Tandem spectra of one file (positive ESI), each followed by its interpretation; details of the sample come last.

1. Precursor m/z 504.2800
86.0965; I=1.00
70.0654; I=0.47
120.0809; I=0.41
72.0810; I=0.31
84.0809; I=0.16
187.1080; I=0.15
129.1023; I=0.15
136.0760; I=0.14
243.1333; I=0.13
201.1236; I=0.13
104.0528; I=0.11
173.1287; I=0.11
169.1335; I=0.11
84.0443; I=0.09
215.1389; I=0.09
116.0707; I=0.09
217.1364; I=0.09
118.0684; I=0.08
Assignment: Ion formula probably C25H38N5O6+. Retention 2.7 min.
Annotated peaks: m/z 70.0654 C4H8N+ | m/z 72.0810 C4H10N+ | m/z 84.0443 C4H6NO+ | m/z 84.0809 C5H10N+ | m/z 86.0965 C5H12N+ | m/z 116.0707 C5H10NO2+ | m/z 120.0809 C8H10N+ | m/z 129.1023 C6H13N2O+ | m/z 136.0760 C8H10NO+ | m/z 169.1335 C9H17N2O+ | m/z 173.1287 C8H17N2O2+ | m/z 187.1080 C8H15N2O3+ | m/z 201.1236 C9H17N2O3+ | m/z 215.1389 C10H19N2O3+ | m/z 243.1333 C11H19N2O4+

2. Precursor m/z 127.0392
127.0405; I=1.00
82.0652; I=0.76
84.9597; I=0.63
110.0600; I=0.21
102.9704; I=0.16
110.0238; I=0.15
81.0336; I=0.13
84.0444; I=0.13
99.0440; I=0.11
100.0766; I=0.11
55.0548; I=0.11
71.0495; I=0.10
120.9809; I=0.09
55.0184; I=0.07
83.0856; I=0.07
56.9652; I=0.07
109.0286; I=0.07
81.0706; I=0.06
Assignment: The ion is C6H7O3+. This ion alone may not settle the call. Some main peaks are unassigned, so the spectrum may be mixed. Retention 2.8 min.

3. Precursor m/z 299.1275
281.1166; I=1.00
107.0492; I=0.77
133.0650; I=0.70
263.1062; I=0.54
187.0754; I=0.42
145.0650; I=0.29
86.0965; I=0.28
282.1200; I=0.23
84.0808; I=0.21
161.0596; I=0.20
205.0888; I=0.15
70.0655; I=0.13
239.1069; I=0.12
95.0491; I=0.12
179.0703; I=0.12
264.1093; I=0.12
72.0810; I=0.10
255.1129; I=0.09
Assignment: Precursor loses H2O to 281.1166, 2 H2O to 263.1062, C2H4O2 to 239.1069. Small ions: 86.0965 C5H12N+, 84.0808 C5H10N+, 72.0810 C4H10N+, 70.0655 C4H8N+. Retention 2.9 min.

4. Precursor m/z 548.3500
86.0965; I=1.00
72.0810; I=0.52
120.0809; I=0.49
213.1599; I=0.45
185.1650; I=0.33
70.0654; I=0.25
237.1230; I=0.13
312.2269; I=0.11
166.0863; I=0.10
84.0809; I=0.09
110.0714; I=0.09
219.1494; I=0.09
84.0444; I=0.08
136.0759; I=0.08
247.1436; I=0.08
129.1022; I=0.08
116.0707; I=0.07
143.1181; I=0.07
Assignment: Likely formula C28H45N5O6 ([M+H]+, ion C28H46N5O6+). Retention 2.9 min.
Annotated peaks: m/z 70.0654 C4H8N+ | m/z 72.0810 C4H10N+ | m/z 84.0444 C4H6NO+ | m/z 84.0809 C5H10N+ | m/z 86.0965 C5H12N+ | m/z 110.0714 C5H8N3+ | m/z 116.0707 C5H10NO2+ | m/z 120.0809 C8H10N+ | m/z 129.1022 C6H13N2O+ | m/z 136.0759 C8H10NO+ | m/z 143.1181 C7H15N2O+ | m/z 166.0863 C9H12NO2+ | m/z 185.1650 C10H21N2O+ | m/z 213.1599 C11H21N2O2+ | m/z 219.1494 C13H19N2O+ | m/z 237.1230 C12H17N2O3+ | m/z 247.1436 C14H19N2O2+

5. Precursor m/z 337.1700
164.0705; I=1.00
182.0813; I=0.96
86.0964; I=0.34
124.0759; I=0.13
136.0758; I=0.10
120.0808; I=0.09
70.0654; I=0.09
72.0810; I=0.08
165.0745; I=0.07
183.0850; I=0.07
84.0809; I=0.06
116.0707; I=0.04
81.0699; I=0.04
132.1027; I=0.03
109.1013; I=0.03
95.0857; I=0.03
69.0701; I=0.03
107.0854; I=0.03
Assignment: Small ions: 120.0808 C8H10N+, 86.0964 C5H12N+, 84.0809 C5H10N+, 72.0810 C4H10N+, 70.0654 C4H8N+. Retention 2.9 min.

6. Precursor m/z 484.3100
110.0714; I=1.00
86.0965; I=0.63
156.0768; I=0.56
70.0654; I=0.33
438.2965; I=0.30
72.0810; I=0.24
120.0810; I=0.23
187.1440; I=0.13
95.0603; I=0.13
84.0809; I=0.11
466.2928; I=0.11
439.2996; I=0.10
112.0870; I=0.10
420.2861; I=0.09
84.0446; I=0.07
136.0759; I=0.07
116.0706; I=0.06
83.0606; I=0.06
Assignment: Small ions: 120.0810 C8H10N+, 116.0706 C5H10NO2+, 95.0603 C5H7N2+, 86.0965 C5H12N+, 84.0809 C5H10N+, 84.0446 C4H6NO+, 83.0606 C4H7N2+, 72.0810 C4H10N+, 70.0654 C4H8N+. Retention 3.0 min.

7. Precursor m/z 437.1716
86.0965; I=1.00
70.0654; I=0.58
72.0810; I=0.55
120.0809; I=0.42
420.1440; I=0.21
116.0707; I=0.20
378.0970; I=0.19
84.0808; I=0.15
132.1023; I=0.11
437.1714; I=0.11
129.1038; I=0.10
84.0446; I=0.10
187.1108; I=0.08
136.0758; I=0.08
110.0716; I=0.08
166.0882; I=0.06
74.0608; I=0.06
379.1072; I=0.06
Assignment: Precursor loses NH3 to 420.1440, C3H9N to 378.0970. Candidate ion formulas, none certain: C24H25N2O6+, score 0.54. If C24H25N2O6+: fragment formulas: 420.1440 C24H22NO6+, 378.0970 C21H16NO6+, 187.1108 C13H15O+, 136.0758 C8H10NO+, 132.1023 C6H14NO2+, 120.0809 C8H10N+, 116.0707 C5H10NO2+, 86.0965 C5H12N+, 84.0808 C5H10N+, 84.0446 C4H6NO+, 74.0608 C3H8NO+, 72.0810 C4H10N+, 70.0654 C4H8N+. Retention 3.0 min.

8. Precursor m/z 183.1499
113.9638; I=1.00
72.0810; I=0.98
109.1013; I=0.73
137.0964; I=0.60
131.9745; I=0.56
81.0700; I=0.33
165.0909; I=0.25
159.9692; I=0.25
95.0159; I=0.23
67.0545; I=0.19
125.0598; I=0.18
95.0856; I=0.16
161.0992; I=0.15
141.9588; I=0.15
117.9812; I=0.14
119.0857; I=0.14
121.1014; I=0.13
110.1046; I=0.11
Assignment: Ion formula probably C10H19N2O+. Retention 3.0 min.
Annotated peaks: m/z 67.0545 C5H7+ | m/z 72.0810 C4H10N+ | m/z 81.0700 C6H9+ | m/z 95.0856 C7H11+ (loss of C3H8N2O) | m/z 109.1013 C8H13+ (loss of C2H6N2O) | m/z 119.0857 C9H11+ (loss of CH8N2O) | m/z 121.1014 C9H13+ (loss of CH6N2O) | m/z 137.0964 C9H13O+ (loss of CH6N2)

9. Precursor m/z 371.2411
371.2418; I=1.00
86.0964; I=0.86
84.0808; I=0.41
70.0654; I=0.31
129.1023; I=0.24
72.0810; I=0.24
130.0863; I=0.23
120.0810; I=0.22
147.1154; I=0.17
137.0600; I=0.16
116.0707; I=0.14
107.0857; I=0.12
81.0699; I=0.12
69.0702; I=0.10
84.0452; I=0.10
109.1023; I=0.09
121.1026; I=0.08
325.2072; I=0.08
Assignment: Small ions: 121.1026 C9H13+, 120.0810 C8H10N+, 116.0707 C5H10NO2+, 109.1023 C8H13+, 107.0857 C8H11+, 86.0964 C5H12N+, 84.0808 C5H10N+, 84.0452 C4H6NO+, 81.0699 C6H9+, 72.0810 C4H10N+, 70.0654 C4H8N+, 69.0702 C5H9+. Retention 3.1 min.

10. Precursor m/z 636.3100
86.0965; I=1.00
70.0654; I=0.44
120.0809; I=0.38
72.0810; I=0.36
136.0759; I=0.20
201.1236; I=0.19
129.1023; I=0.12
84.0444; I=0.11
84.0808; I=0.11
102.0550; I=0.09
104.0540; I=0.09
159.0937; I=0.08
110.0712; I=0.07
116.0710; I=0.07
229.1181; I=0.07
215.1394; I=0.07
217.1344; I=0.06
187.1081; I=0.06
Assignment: Small ions: 120.0809 C8H10N+, 116.0710 C5H10NO2+, 102.0550 C4H8NO2+, 86.0965 C5H12N+, 84.0808 C5H10N+, 84.0444 C4H6NO+, 72.0810 C4H10N+, 70.0654 C4H8N+. Retention 3.1 min.

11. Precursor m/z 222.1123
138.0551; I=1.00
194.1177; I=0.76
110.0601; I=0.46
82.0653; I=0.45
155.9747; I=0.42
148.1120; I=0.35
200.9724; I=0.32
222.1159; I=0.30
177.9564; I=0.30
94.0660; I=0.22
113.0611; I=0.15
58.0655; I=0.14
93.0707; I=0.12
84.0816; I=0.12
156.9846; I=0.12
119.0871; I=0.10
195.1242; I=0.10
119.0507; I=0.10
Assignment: Likely formula C12H15NO3 ([M+H]+, ion C12H16NO3+). Retention 3.2 min.
Possible structures for C12H15NO3 [M+H]+ (probability): CCC(C)C1C(=O)OCc2ccc(C=O)n21: 42% | Cc1ccc(C=O)n1C1C(=O)OC(C)C1C (in silico): 3% | none of these: 55%
Annotated peaks: m/z 58.0655 C3H8N+ | m/z 82.0653 C5H8N+ | m/z 84.0816 C5H10N+ | m/z 93.0707 C7H9+ | m/z 94.0660 C6H8N+ | m/z 110.0601 C6H8NO+ | m/z 113.0611 C6H9O2+ | m/z 119.0507 C8H7O+ | m/z 138.0551 C7H8NO2+ (loss of C5H8O) | m/z 148.1120 C10H14N+ (loss of C2H2O3) | m/z 194.1177 C11H16NO2+ (loss of CO)

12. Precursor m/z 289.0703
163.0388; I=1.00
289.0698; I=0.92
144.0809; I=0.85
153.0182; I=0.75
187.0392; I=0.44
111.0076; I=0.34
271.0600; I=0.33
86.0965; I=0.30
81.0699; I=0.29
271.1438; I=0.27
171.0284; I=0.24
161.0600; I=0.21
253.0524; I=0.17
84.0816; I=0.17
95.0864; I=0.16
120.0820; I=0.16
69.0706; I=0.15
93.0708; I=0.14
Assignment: Precursor loses H2O to 271.0600. Small ions: 111.0076 C5H3O3+, 95.0864 C7H11+, 93.0708 C7H9+, 86.0965 C5H12N+, 84.0816 C5H10N+, 81.0699 C6H9+, 69.0706 C5H9+. Retention 3.2 min.

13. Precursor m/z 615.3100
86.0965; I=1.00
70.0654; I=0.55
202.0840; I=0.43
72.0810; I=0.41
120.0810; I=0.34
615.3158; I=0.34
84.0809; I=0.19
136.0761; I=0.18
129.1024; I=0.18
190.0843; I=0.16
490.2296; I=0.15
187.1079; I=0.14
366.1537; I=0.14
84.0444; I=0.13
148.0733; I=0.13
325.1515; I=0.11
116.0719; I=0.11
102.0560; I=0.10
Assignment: Tentatively Urobilinogen, CCC1=C(C)C(Cc2[nH]c(Cc3[nH]c(CC4NC(=O)C(C)=C4CC)c(C)c3CCC(=O)O)c(CCC(=O)O)c2C)NC1=O (C33H44N4O6, [M+Na]+). Likely class: Tetrapyrroles and derivatives. Retention 3.3 min.
Possible structures for C33H44N4O6 [M+Na]+ (probability): Urobilinogen, CCC1=C(C)C(Cc2[nH]c(Cc3[nH]c(CC4NC(=O)C(C)=C4CC)c(C)c3CCC(=O)O)c(CCC(=O)O)c2C)NC1=O: 56% | CCC1=C(C)C(Cc2[nH]c(Cc3[nH]c(CC4NC(=O)C(CC)=C4C)c(C)c3CCC(=O)O)c(CCC(=O)O)c2C)NC1=O: 9% | none of these: 35%
Annotated peaks: m/z 70.0654 C4H8N+ | m/z 72.0810 C4H10N+ | m/z 84.0444 C4H6NO+ | m/z 84.0809 C5H10N+ | m/z 86.0965 C5H12N+ | m/z 102.0560 C4H8NO2+ | m/z 116.0719 C5H10NO2+ | m/z 120.0810 C8H10N+ | m/z 129.1024 C6H13N2O+ | m/z 136.0761 C8H10NO+ | m/z 148.0733 C7H11NNaO+ | m/z 190.0843 C9H13NNaO2+ | m/z 490.2296 C26H33N3NaO5+ | m/z 615.3158 C33H44N4NaO6+ precursor

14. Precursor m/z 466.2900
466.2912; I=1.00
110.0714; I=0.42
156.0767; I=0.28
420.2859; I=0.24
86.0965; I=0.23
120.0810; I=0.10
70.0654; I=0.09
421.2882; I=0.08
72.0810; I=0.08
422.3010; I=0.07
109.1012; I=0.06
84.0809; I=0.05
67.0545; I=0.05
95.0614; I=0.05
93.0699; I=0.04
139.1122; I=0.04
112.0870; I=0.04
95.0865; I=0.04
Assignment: Ion formula probably C24H40N3O6+. Retention 3.3 min.
Annotated peaks: m/z 67.0545 C5H7+ | m/z 70.0654 C4H8N+ | m/z 72.0810 C4H10N+ | m/z 84.0809 C5H10N+ | m/z 86.0965 C5H12N+ | m/z 93.0699 C7H9+ | m/z 95.0614 C5H7N2+ | m/z 95.0865 C7H11+ | m/z 109.1012 C8H13+ | m/z 110.0714 C5H8N3+ | m/z 112.0870 C5H10N3+ | m/z 120.0810 C8H10N+ | m/z 139.1122 C9H15O+ | m/z 156.0767 C6H10N3O2+ | m/z 420.2859 C23H38N3O4+ (loss of CH2O2) | m/z 422.3010 C23H40N3O4+ (loss of CO2) | m/z 466.2912 C24H40N3O6+ precursor

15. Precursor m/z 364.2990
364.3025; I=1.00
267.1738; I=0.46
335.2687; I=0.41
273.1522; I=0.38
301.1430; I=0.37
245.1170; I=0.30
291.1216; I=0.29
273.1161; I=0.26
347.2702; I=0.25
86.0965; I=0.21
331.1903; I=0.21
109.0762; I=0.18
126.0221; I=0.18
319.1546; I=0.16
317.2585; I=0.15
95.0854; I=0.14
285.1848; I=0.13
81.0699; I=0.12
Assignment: Small ions: 109.0762 C6H9N2+, 95.0854 C7H11+, 86.0965 C5H12N+, 81.0699 C6H9+. Retention 3.4 min.

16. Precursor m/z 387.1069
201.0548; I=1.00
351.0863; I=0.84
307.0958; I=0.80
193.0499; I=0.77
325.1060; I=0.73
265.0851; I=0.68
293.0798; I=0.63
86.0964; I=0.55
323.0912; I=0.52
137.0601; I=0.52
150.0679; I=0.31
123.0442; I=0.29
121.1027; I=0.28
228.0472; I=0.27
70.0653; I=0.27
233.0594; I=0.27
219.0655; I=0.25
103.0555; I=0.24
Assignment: Precursor loses 2 H2O to 351.0863, CH2O2 + H2O to 323.0912. Small ions: 121.1027 C9H13+, 103.0555 C8H7+, 86.0964 C5H12N+, 70.0653 C4H8N+. Retention 3.4 min.

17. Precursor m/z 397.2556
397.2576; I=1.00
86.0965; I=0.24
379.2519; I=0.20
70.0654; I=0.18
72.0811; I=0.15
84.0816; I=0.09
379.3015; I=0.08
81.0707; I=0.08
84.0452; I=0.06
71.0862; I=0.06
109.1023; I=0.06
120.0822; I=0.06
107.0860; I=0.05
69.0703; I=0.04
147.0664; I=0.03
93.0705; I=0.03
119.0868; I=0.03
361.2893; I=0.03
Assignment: Small ions: 119.0868 C9H11+, 109.1023 C8H13+, 107.0860 C8H11+, 93.0705 C7H9+, 86.0965 C5H12N+, 84.0816 C5H10N+, 84.0452 C4H6NO+, 81.0707 C6H9+, 72.0811 C4H10N+, 71.0862 C5H11+, 70.0654 C4H8N+, 69.0703 C5H9+. Retention 3.5 min.

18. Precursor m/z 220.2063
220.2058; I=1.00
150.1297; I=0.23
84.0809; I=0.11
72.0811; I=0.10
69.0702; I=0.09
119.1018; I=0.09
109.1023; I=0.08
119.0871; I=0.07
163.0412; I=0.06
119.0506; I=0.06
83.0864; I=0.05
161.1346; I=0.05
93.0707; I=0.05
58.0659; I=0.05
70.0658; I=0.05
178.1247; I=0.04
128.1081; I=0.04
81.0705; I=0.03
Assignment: The ion is C15H26N+. This scan alone may not settle the call. Retention 3.6 min.

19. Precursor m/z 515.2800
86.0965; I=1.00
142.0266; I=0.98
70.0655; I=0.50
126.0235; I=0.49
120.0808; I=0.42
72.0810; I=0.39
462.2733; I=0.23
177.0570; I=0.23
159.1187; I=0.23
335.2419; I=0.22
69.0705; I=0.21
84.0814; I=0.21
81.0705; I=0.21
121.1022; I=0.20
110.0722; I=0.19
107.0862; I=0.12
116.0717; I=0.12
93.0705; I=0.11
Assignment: Small ions: 121.1022 C9H13+, 120.0808 C8H10N+, 116.0717 C5H10NO2+, 107.0862 C8H11+, 93.0705 C7H9+, 86.0965 C5H12N+, 84.0814 C5H10N+, 81.0705 C6H9+, 72.0810 C4H10N+, 70.0655 C4H8N+, 69.0705 C5H9+. Retention 3.6 min.

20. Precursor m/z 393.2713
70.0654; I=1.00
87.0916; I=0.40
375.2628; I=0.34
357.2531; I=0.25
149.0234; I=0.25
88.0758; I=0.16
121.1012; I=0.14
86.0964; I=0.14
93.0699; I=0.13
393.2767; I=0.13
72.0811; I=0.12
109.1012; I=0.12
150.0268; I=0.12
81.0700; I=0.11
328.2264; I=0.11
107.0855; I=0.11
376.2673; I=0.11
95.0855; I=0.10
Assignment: Likely formula C22H36N2O4 ([M+H]+, ion C22H37N2O4+). Retention 3.6 min.
Annotated peaks: m/z 70.0654 C4H8N+ | m/z 72.0811 C4H10N+ | m/z 81.0700 C6H9+ | m/z 86.0964 C5H12N+ | m/z 87.0916 C4H11N2+ | m/z 88.0758 C4H10NO+ | m/z 93.0699 C7H9+ | m/z 95.0855 C7H11+ | m/z 107.0855 C8H11+ | m/z 109.1012 C8H13+ | m/z 121.1012 C9H13+ | m/z 149.0234 C8H5O3+ | m/z 328.2264 C21H30NO2+ (loss of CH7NO2) | m/z 357.2531 C22H33N2O2+ (loss of 2 H2O) | m/z 375.2628 C22H35N2O3+ (loss of H2O) | m/z 393.2767 C22H37N2O4+ precursor

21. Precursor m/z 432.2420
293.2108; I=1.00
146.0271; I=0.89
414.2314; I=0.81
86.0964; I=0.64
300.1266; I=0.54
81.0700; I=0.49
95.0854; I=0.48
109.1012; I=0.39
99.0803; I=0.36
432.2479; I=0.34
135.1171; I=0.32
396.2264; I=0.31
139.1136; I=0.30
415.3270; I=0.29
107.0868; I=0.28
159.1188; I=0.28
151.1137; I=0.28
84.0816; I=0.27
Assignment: Likely formula C21H37NO6S ([M+H]+, ion C21H38NO6S+). Retention 3.6 min.
Annotated peaks: m/z 81.0700 C6H9+ | m/z 84.0816 C5H10N+ | m/z 86.0964 C5H12N+ | m/z 95.0854 C7H11+ | m/z 99.0803 C6H11O+ | m/z 107.0868 C8H11+ | m/z 109.1012 C8H13+ | m/z 135.1171 C10H15+ | m/z 146.0271 C5H8NO2S+ | m/z 293.2108 C18H29O3+ | m/z 300.1266 C14H22NO4S+ | m/z 414.2314 C21H36NO5S+ (loss of H2O)

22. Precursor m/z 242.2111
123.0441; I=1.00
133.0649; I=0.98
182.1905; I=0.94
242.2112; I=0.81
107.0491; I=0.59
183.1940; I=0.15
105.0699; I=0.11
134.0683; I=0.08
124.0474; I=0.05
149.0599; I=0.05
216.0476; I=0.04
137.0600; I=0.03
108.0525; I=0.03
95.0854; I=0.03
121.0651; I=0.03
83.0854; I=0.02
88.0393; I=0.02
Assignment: Likely formula C14H27NO2 ([M+H]+, ion C14H28NO2+). Retention 3.7 min.

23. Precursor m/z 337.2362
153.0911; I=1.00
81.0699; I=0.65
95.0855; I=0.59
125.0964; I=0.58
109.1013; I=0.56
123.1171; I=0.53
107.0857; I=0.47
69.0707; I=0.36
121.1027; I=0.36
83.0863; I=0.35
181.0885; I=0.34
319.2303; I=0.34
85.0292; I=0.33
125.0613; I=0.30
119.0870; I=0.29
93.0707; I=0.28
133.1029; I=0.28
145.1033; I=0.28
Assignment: Small ions: 123.1171 C9H15+, 109.1013 C8H13+, 107.0857 C8H11+, 95.0855 C7H11+, 93.0707 C7H9+, 85.0292 C4H5O2+, 83.0863 C6H11+, 81.0699 C6H9+, 69.0707 C5H9+. Retention 3.7 min.

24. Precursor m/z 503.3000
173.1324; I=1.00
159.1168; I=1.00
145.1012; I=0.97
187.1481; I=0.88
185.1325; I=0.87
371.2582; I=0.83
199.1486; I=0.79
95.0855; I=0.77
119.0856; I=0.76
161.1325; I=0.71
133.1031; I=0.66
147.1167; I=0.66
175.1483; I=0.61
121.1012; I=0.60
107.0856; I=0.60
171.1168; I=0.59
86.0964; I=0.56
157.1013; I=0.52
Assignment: Precursor loses C5H8O4 to 371.2582. Small ions: 161.1325 C12H17+, 159.1168 C12H15+, 157.1013 C12H13+, 147.1167 C11H15+, 145.1012 C11H13+, 121.1012 C9H13+, 119.0856 C9H11+, 107.0856 C8H11+, 95.0855 C7H11+, 86.0964 C5H12N+. Retention 3.7 min.

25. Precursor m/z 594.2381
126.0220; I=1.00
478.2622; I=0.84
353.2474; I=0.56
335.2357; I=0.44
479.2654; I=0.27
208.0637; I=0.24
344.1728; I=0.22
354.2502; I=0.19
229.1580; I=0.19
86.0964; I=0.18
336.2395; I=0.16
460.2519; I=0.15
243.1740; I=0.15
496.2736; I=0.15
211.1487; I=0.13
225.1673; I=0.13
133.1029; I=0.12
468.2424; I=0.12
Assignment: Likely formula C26H43NO10S2 ([M+H]+, ion C26H44NO10S2+). Likely class: Steroids and steroid derivatives. Retention 3.8 min.
Annotated peaks: m/z 86.0964 C5H12N+ | m/z 126.0220 C2H8NO3S+ | m/z 208.0637 C7H14NO4S+ | m/z 211.1487 C16H19+ | m/z 225.1673 C14H25S+ | m/z 229.1580 C16H21O+ | m/z 243.1740 C17H23O+ | m/z 335.2357 C24H31O+ | m/z 353.2474 C24H33O2+ | m/z 496.2736 C26H42NO6S+ (loss of H2O4S)

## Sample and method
Sample origin: Mus musculus
MS platform: Q Exactive
Run details: health: healthy; time: age 10 weeks; treatment: air (control); material: feces; medium: high-fat diet; genotype: Ldlr knockout; method: RPLC positive mode Q Exactive
Study: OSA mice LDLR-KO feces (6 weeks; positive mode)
